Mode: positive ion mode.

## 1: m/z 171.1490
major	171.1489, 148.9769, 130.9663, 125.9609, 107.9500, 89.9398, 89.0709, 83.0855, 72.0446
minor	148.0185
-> Tentatively 3-Cyclohexyl-1,1-dimethylurea, CN(C)C(=O)NC1CCCCC1 (C9H18N2O, [M+H]+). Retention 3.1 min.

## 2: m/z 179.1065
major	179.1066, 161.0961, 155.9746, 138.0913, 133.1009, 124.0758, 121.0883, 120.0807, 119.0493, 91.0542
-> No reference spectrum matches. No formula scored well. Neutral losses: H2O to 161.0961, CH2O2 to 133.1009. Small ions: 138.0913 C8H12NO+, 133.1009 C10H13+, 124.0758 C7H10NO+, 120.0807 C8H10N+, 91.0542 C7H7+. Possible markers: 120.0807 (phenylalanine immonium), 91.0542 (benzyl or tropylium). Retention 3.2 min.

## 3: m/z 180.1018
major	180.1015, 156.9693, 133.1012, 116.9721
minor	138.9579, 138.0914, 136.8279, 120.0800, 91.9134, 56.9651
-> Tentative composition C10H14NO2+. Retention 3.1 min.

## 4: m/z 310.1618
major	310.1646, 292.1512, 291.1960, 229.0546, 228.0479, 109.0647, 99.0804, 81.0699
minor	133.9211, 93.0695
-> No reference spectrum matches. No formula scored well. Neutral losses: H2O to 292.1512. Small ions: 109.0647 C7H9O+, 99.0804 C6H11O+, 93.0695 C7H9+, 81.0699 C6H9+. Retention 3.1 min.

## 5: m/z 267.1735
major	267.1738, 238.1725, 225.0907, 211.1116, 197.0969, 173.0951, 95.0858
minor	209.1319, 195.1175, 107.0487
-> Tentative composition C19H23O+. Retention 3.3 min.

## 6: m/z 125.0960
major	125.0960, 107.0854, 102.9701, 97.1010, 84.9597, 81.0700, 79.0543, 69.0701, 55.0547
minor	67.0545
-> C8H13O+; most likely C8H12O as [M+H]+. No structure assigned. Confidence 0.75. Retention 3.3 min.
Peaks: m/z 55.0547 C4H7+ loss of C4H6O; m/z 67.0545 C5H7+ loss of C3H6O; m/z 69.0701 C5H9+ loss of C3H4O; m/z 79.0543 C6H7+ loss of C2H6O; m/z 81.0700 C6H9+ loss of C2H4O; m/z 97.1010 C7H13+ loss of CO; m/z 107.0854 C8H11+ loss of H2O; m/z 125.0960 C8H13O+ (precursor)
Possible structures for C8H12O [M+H]+ (probability): 3,5-Dimethyl-2-cyclohexen-1-one, CC1=CC(=O)CC(C)C1, p=4%; 3,4-dimethylcyclohex-2-en-1-one, CC1=CC(=O)CCC1C, p=4%; 2,5-dimethylcyclohex-2-en-1-one, CC1=CCC(C)CC1=O, p=4%; other, p=88%

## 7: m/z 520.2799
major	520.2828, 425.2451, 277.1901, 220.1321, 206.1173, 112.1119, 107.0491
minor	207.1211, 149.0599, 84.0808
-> Tentative composition C30H38N3O5+. A better scan would help confirm this. Confidence 0.81. Retention 3.1 min.
Peaks: m/z 107.0491 C7H7O+; m/z 112.1119 C7H14N+; m/z 149.0599 C9H9O2+; m/z 206.1173 C12H16NO2+; m/z 220.1321 C13H18NO2+; m/z 277.1901 C16H25N2O2+; m/z 425.2451 C28H31N3O+•; m/z 520.2828 C30H38N3O5+ (precursor)

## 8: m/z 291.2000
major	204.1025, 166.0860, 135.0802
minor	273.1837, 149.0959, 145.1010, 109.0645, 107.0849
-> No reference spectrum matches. No formula scored well. Retention 3.1 min.

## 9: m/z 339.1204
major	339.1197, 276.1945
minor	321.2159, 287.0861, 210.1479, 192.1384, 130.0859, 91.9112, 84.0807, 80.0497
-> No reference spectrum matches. No formula scored well. Small ions: 84.0807 C5H10N+, 80.0497 C5H6N+. Possible markers: 84.0807 (lysine or pipecolate immonium). Retention 3.3 min.

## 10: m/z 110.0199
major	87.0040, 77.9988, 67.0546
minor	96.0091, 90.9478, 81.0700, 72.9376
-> Reads as magnesium adduct ion (MgC2H4N3O+). A better scan would help confirm this. Confidence 0.90. Retention 3.3 min.

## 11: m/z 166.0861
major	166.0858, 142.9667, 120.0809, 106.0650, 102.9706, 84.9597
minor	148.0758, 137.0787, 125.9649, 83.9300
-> Ion formula C9H12NO2+; adduct and structure open. Much of the strong signal is not assigned to this ion. Retention 3.1 min.

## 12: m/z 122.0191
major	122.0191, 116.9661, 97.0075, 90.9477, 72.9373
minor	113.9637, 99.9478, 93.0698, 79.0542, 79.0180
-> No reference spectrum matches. No formula scored well. Retention 3.2 min.

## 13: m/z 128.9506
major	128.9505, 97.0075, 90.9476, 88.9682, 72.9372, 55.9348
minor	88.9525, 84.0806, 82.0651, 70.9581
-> Likely inorganic or metal-containing ion. Confidence 0.80. Retention 3.1 min.

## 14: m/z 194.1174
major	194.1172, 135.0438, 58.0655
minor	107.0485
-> C11H16NO2+; most likely C11H16NO2 as [M]+. No structure assigned. Confidence 0.88. Retention 3.1 min.
Peaks: m/z 58.0655 C3H8N+ loss of C8H8O2; m/z 135.0438 C8H7O2+ loss of C3H9N; m/z 194.1172 C11H16NO2+ (precursor)
Possible structures for C11H16NO2 [M]+ (probability): (4-carboxyphenyl)methyl-trimethylazanium, C[N+](C)(C)Cc1ccc(C(=O)O)cc1, p=50%; (3-carboxyphenyl)methyl-trimethylazanium, C[N+](C)(C)Cc1cccc(C(=O)O)c1, p=6%; other, p=44%

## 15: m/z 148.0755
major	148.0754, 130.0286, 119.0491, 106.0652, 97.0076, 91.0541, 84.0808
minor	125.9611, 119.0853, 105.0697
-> Tentative composition C9H10NO+. Retention 3.0 min.

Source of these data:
Sample origin: Mus musculus
Mass spectrometer: Q Exactive
Study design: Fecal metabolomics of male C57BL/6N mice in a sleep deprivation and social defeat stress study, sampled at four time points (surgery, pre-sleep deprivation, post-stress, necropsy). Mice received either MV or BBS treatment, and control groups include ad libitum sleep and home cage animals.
Sample: method: C18 reverse phase, positive mode, Q Exactive; extract: methanol-water (1:1); treatment: BBS (control); time: surgery; latitude and longitude as deposited: 42.06 N, 87.67 W; material: stool; strain: C57BL/6N; sleep: sleep deprivation
Title: ONR Primary - Stool
